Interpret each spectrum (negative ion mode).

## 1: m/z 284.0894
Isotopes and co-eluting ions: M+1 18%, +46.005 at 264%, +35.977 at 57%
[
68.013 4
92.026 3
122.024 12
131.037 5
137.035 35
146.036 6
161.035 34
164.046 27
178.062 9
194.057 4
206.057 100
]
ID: Tentative composition C11H14N3O6-. This ion alone may not settle the call. tR 5.8 min.
Annotated peaks: 68.013 = C3H2NO- | 122.024 = C6H4NO2- | 137.035 = C6H5N2O2- | 146.036 = C7H4N3O- | 161.035 = C8H5N2O2- | 164.046 = C7H6N3O2- | 178.062 = C8H8N3O2- | 206.057 = C9H8N3O3- (C2H6O3 lost)

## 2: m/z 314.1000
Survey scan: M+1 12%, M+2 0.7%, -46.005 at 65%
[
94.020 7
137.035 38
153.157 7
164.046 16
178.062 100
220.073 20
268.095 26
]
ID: Losses from the precursor: CH2O2 to 268.095. Tentative formulas, best first: C13H20N3O2S2- 0.34. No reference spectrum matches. tR 6.7 min.

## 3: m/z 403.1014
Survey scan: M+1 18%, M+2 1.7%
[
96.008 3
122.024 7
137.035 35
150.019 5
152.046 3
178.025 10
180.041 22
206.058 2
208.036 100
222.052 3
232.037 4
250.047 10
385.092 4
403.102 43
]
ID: Tentative formulas, best first: C14H20N4O8P- 0.20. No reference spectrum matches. tR 8.2 min.

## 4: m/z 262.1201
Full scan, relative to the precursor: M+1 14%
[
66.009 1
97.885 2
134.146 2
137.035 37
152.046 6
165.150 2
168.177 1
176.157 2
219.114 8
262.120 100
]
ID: Losses from the precursor: HNCO to 219.114. Tentative formulas, best first: C13H16N3O3- 0.32. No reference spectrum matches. tR 10.7 min.

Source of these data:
Sample origin: Homo sapiens
Acquired on: Thermo Q Exactive HF hybrid Orbitrap
Sample: material: stool; method: reversed phase C18, negative mode, targeted PRM, derivatized SCFA; time: mid-childhood; clinical group: no peanut allergy; treatment: control_mid-childhood; chromatography: Reversed phase; Acquity BEH C18 (150 x 2mm, 1.7um)
Study: Stool short chain fatty acid (SCFA) levels in peanut allergy
